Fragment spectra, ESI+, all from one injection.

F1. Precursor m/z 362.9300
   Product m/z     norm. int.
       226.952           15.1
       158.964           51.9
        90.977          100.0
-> Reads as salt cluster ion (C2H9O10SNa6+). Confidence 0.97. RT 464 s.

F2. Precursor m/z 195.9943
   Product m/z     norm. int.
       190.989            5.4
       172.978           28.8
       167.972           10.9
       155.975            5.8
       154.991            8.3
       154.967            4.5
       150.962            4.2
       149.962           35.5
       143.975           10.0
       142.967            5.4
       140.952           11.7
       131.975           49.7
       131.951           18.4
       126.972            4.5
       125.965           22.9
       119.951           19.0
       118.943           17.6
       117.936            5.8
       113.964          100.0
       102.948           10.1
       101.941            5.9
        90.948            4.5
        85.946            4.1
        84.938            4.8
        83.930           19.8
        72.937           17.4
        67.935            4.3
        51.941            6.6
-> Likely inorganic or metal-containing ion. Confidence 0.80. RT 466 s.

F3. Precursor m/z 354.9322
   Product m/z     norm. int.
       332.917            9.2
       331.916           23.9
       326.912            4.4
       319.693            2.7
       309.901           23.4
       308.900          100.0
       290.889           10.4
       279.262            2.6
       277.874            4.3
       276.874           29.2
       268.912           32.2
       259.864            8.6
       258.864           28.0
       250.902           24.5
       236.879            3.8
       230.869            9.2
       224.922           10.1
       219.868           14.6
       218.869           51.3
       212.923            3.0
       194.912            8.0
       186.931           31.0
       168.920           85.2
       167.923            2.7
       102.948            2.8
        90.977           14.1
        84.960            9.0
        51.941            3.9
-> Likely inorganic or metal-containing ion. Confidence 0.80. RT 468 s.

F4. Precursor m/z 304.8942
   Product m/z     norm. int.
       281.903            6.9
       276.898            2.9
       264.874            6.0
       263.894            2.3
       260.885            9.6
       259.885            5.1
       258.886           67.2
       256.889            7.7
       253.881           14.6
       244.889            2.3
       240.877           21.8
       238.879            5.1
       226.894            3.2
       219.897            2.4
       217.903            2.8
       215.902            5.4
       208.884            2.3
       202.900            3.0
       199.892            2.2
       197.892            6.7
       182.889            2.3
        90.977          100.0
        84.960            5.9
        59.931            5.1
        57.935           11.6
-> Likely inorganic or metal-containing ion. Confidence 0.80. RT 467 s.

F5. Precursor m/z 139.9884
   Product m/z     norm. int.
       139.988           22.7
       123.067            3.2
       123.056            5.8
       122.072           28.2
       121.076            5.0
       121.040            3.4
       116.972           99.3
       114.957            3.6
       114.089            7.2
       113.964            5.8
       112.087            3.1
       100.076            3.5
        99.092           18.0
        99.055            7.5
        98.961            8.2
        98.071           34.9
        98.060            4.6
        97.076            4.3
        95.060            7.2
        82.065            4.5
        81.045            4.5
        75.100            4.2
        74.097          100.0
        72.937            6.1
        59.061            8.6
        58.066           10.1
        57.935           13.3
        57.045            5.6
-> Likely inorganic or metal-containing ion. This scan alone may not settle the call. Confidence 0.78. RT 465 s.

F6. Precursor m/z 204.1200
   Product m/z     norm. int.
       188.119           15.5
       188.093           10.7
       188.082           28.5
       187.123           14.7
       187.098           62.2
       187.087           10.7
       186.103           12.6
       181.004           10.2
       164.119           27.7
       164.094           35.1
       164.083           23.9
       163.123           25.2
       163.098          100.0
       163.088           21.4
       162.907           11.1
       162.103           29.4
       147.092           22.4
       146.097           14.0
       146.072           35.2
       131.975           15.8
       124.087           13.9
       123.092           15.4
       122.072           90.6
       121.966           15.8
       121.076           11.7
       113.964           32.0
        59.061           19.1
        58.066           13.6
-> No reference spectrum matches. No formula scored well. RT 462 s.

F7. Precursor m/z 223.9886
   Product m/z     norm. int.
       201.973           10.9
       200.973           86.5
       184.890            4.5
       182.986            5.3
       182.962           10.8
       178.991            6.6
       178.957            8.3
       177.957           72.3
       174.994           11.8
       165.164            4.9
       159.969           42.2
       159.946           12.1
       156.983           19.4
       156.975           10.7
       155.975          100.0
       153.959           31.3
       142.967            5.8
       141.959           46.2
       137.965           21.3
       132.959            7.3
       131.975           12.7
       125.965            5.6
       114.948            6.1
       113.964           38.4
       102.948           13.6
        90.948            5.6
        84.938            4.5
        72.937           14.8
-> Likely inorganic or metal-containing ion. Confidence 0.80. RT 464 s.

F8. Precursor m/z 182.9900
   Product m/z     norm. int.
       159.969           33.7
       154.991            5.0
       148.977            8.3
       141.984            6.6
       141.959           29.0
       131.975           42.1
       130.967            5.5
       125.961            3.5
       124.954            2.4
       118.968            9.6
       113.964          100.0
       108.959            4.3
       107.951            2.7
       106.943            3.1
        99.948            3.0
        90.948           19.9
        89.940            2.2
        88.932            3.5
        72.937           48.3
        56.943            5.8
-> Likely inorganic or metal-containing ion. Confidence 0.80. RT 465 s.

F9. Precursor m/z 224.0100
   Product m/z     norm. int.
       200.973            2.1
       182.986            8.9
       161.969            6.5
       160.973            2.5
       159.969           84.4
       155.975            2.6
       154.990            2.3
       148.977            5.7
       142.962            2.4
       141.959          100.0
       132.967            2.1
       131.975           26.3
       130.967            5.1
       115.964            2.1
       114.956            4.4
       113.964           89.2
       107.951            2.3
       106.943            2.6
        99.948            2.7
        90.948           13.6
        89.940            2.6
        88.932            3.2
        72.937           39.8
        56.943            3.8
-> Likely inorganic or metal-containing ion. Confidence 0.80. RT 469 s.

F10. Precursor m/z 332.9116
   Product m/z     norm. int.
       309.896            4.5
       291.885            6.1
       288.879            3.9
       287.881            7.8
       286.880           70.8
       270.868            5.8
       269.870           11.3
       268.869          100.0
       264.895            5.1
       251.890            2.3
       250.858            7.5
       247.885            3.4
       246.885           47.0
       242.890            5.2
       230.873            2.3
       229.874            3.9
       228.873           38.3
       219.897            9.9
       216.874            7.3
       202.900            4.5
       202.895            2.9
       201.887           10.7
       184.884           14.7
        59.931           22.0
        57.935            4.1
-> Likely inorganic or metal-containing ion. Confidence 0.80. RT 469 s.

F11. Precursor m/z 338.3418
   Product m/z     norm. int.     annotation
       338.342           78.6 C22H44NO+ precursor
       321.315           21.6     C22H41O+
       303.305           17.8      C22H39+
       296.332           10.0     C20H42N+
       252.877           11.5
       184.890          100.0
       149.133            8.8      C11H17+
       135.117           21.4      C10H15+
       123.117           11.2       C9H15+
       121.102           11.0       C9H13+
       114.092           15.1     C6H12NO+
       111.117           24.6       C8H15+
       111.081           11.8      C7H11O+
       109.102           17.9       C8H13+
       107.086           11.5       C8H11+
       100.076           14.3     C5H10NO+
        97.101           49.1       C7H13+
        97.065            9.4       C6H9O+
        95.086           21.9       C7H11+
        90.977            9.6
        85.101           14.5       C6H13+
        83.086           53.0       C6H11+
        82.945            9.5
        81.070           21.5        C6H9+
        71.086           27.7       C5H11+
        69.070           46.0        C5H9+
        57.070           28.6        C4H9+
        55.055           13.7        C4H7+
-> Ion formula C22H44NO+; adduct and structure open. Confidence 1.00. RT 464 s.

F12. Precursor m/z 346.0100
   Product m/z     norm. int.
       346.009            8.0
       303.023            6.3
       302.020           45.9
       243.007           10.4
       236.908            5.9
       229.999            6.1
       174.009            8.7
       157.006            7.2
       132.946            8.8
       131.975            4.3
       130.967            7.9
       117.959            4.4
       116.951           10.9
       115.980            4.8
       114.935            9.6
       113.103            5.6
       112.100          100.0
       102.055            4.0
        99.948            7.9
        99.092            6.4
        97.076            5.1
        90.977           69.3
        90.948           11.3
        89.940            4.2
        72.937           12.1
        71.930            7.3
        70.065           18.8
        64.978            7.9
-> Reads as iron adduct ion (FeC10H14N2O8+). This scan alone may not settle the call. Confidence 0.70. RT 466 s.

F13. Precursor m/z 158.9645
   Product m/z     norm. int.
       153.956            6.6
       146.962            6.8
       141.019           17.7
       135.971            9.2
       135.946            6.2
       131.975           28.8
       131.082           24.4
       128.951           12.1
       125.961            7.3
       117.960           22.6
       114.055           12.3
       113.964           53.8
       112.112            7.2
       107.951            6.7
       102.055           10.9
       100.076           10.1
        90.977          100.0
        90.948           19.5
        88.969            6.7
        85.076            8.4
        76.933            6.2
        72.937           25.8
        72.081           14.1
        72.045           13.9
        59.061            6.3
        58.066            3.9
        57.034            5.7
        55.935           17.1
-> Likely inorganic or metal-containing ion. Confidence 0.80. RT 466 s.

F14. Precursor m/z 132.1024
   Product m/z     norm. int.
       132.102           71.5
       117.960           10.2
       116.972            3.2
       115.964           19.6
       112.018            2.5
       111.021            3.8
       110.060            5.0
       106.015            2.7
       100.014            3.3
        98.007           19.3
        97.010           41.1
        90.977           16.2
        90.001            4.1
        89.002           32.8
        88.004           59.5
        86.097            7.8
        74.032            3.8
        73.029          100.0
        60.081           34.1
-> [M]+ of C6H14NO2; best candidate, uncertain: 2-formyloxyethyl(trimethyl)azanium, C[N+](C)(C)CCOC=O. RT 463 s.

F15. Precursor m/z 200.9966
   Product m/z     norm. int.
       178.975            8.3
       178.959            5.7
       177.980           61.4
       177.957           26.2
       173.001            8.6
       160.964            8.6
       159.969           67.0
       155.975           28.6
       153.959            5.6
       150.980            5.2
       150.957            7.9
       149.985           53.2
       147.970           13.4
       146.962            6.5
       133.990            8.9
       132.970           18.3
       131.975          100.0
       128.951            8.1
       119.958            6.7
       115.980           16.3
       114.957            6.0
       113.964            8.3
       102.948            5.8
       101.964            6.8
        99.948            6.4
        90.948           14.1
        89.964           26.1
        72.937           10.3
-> Likely inorganic or metal-containing ion. Confidence 0.80. RT 467 s.

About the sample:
Species: Mus musculus
Mass spectrometer: Q Exactive
Study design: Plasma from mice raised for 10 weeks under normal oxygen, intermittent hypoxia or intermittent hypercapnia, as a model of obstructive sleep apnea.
Time: 10 weeks
Material: blood plasma
Study: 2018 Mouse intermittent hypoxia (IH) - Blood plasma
